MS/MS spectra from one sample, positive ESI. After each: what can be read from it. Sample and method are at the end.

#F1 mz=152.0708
82.0657 28 C5H8N+ (loss of C3H2O2)
83.0498 24 C5H7O+ (loss of C3H3NO)
106.0654 4 C7H8N+ (loss of CH2O2)
107.0494 100 C7H7O+ (loss of CH3NO)
107.9602 17
110.0603 42 C6H8NO+ (loss of C2H2O)
118.9639 8
124.0759 5 C7H10NO+ (loss of CO)
128.9866 9
134.0608 9 C8H8NO+ (loss of H2O)
141.9797 4
152.0707 48 precursor
Assignment: [M+H]+ of C8H9NO2; best candidate, uncertain: 4-Hydroxyphenylacetamide, NC(=O)Cc1ccc(O)cc1. Elutes at 33 s.
Chance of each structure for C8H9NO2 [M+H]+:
4-Hydroxyphenylacetamide, NC(=O)Cc1ccc(O)cc1: 65%
Acetaminophen, CC(=O)Nc1ccc(O)cc1: 8%
none of these: 27%

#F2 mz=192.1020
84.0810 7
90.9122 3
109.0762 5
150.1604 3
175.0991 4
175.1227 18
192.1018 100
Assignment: Ion formula probably C11H14NO2+. Elutes at 40 s.

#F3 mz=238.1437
64.0535 6
73.0295 6 C3H5O2+
75.0306 5
84.0349 5
95.0936 5
105.0701 100 C8H9+
122.0963 19 C8H12N+
134.0960 9 C9H12N+
164.1070 7 C10H14NO+ (loss of C3H6O2)
198.8410 6
224.8791 12
238.1433 17 precursor
Assignment: Likely formula C13H19NO3 ([M+H]+, ion C13H20NO3+). Elutes at 85 s.

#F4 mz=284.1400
55.0033 5
105.0703 6 C8H9+
118.1471 6
121.0650 100 C8H9O+
136.0997 54 C8H12N2+•
192.1019 17 C11H14NO2+ (loss of C5H4N2)
195.1772 7
217.9970 7
224.8853 12
225.1022 10 C14H13N2O+ (loss of C2H5NO)
242.1284 9 C14H16N3O+ (loss of C2H2O)
266.1289 68 C16H16N3O+ (loss of H2O)
269.9792 7
284.1398 29 precursor
Assignment: Likely formula C16H17N3O2 ([M+H]+, ion C16H18N3O2+). Elutes at 115 s.

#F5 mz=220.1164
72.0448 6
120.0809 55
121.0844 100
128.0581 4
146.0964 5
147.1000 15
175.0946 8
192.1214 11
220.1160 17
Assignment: Composition C12H15N2O2+; not identified further. What was isolated is the M+1 isotope of that ion. Elutes at 125 s.

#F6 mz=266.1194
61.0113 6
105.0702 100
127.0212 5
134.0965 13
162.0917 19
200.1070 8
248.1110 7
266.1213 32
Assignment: Low-mass fragments fit 134.0965 C9H12N+, 105.0702 C8H9+. Ranked ion formulas (unconfirmed): C14H17FNO3+, score 0.09. Elutes at 134 s.

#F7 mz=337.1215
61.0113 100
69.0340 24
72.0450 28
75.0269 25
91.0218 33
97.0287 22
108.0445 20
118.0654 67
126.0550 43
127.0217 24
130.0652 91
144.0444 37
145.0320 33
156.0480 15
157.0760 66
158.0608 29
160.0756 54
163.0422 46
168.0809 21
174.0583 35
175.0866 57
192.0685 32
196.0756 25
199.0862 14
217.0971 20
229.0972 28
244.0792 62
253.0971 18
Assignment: Probably not a sample metabolite as such: calcium adduct ion, CaC10H25N4O4S+. Elutes at 145 s.

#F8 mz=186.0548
86.0970 9
87.1003 9
104.9096 7
116.0500 8 C8H6N+ (loss of C3H2O2)
144.0446 55 C9H6NO+ (loss of C2H2O)
155.0811 6
181.0276 8
186.0550 100 precursor
Assignment: Composition C11H8NO2+; not identified further. A better scan would help confirm this. Elutes at 146 s.

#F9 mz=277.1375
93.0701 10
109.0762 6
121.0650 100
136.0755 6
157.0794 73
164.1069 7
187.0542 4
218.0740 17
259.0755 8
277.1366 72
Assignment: Low-mass fragments fit 164.1069 C10H14NO+, 136.0755 C8H10NO+, 121.0650 C8H9O+, 109.0762 C6H9N2+, 93.0701 C7H9+. Ranked ion formulas (unconfirmed): C15H21N2OS+, score 0.32. Elutes at 148 s.

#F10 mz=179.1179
59.0497 6 C3H7O+
102.9480 4
105.0703 4 C8H9+ (loss of C2H6N2O)
110.0964 7 C7H12N+ (loss of C3H3NO)
151.1226 7 C9H15N2+ (loss of CO)
164.0395 4
164.0927 4
174.9843 10
179.1180 100 precursor
Assignment: Ion formula probably C10H15N2O+. Elutes at 169 s.

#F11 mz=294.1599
63.0422 7
70.0407 34
105.9003 6
135.0918 88 C8H11N2+
177.1023 67 C10H13N2O+
252.8181 6
294.1597 100 precursor
Assignment: Likely formula C18H19N3O ([M+H]+, ion C18H20N3O+). Elutes at 180 s.

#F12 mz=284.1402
130.0649 7 C9H8N+
135.0916 6 C8H11N2+
136.0995 79 C8H12N2+•
137.1074 60 C8H13N2+
221.2782 4
238.1344 15 C15H16N3+ (loss of CH2O2)
248.1181 9 C16H14N3+ (loss of 2 H2O)
249.1258 16 C16H15N3+•
266.1286 100 C16H16N3O+ (loss of H2O)
284.1395 5 precursor
Assignment: Likely formula C16H17N3O2 ([M+H]+, ion C16H18N3O2+). Elutes at 187 s.
Chance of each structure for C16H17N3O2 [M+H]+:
Cc1nc(C)c(CC2(O)C(=O)Nc3ccccc32)nc1C (in silico): 19%
none of these: 81%

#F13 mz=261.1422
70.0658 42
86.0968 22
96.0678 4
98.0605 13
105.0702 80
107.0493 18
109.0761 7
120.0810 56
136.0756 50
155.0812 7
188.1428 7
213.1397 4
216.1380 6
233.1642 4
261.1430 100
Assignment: Low-mass fragments fit 120.0810 C8H10N+, 109.0761 C6H9N2+, 105.0702 C8H9+, 86.0968 C5H12N+. Commonly read as 120.0810 (phenylalanine immonium), 86.0968 (leucine or isoleucine immonium), though other structures fit. Elutes at 194 s.

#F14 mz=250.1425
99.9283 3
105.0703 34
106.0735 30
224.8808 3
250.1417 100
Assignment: Ion formula probably C17H17N2+. What was isolated is the M+1 isotope of that ion. Elutes at 205 s.

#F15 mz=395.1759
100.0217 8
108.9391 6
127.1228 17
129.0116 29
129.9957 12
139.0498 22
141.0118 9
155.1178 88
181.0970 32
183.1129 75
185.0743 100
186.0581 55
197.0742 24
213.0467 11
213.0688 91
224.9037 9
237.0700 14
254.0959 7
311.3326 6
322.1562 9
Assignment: Low-mass fragments fit 155.1178 C8H15N2O+, 127.1228 C7H15N2+. Elutes at 206 s.

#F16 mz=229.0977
64.9636 4
67.0269 3
125.0712 8 C6H9N2O+
126.1700 4
145.0777 4
181.0970 49
183.0915 5 C12H11N2+ (loss of CH2O2)
185.1075 26 C12H13N2+ (loss of CO2)
201.1022 5 C12H13N2O+ (loss of CO)
211.0866 9 C13H11N2O+ (loss of H2O)
224.8615 5
229.0972 100 precursor
Assignment: Ion formula probably C13H13N2O2+. Elutes at 228 s.

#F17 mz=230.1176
148.0865 4
182.1004 5
184.0759 7 C12H10NO+ (loss of C2H6O)
184.1118 6 C13H14N+ (loss of CH2O2)
212.0853 5
212.1070 100 C14H14NO+ (loss of H2O)
217.8876 20
230.1168 42 precursor
Assignment: Ion formula probably C14H16NO2+. This spectrum alone may not be enough to confirm it. Elutes at 265 s.

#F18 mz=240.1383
70.0655 8 C4H8N+
91.0547 29 C7H7+ benzyl/tropylium
105.0702 100 C8H9+ (*CCc1ccccc1)
122.0966 46 C8H12N+ (*NCCc1ccccc1)
240.1382 13 precursor
Assignment: [M+H]+ of C16H17NO, probably 2-phenyl-N-(2-phenylethyl)acetamide, O=C(Cc1ccccc1)NCCc1ccccc1. Likely class: Benzene and substituted derivatives. Elutes at 272 s.
Chance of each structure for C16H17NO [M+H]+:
2-phenyl-N-(2-phenylethyl)acetamide, O=C(Cc1ccccc1)NCCc1ccccc1: 72%
none of these: 28%

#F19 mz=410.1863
121.0649 62 C8H9O+
130.0652 100 C9H8N+
136.0759 25 C8H10NO+
144.0443 43 C9H6NO+
146.0600 7 C9H8NO+
148.0757 35 C9H10NO+
150.0916 5 C9H12NO+
173.0712 10 C10H9N2O+
176.0703 23 C10H10NO2+
211.0863 13 C13H11N2O+
236.1067 10 C16H14NO+
245.1074 50 C17H13N2+
248.1071 15 C17H14NO+
261.1028 7 C17H13N2O+
265.1325 7
273.1034 24 C18H13N2O+
293.1281 30 C18H17N2O2+
303.3247 6
305.1285 6 C19H17N2O2+
410.1820 17 precursor
Assignment: Likely formula C26H23N3O2 ([M+H]+, ion C26H24N3O2+). Elutes at 278 s.

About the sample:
Organism: Escherichia coli
MS platform: Q Exactive HF
Study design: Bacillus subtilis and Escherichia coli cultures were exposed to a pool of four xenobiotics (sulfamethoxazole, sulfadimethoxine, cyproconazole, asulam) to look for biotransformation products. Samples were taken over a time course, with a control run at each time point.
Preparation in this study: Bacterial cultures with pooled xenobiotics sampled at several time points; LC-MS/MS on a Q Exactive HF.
Time: time point 7
Method: Q Exactive HF
Title: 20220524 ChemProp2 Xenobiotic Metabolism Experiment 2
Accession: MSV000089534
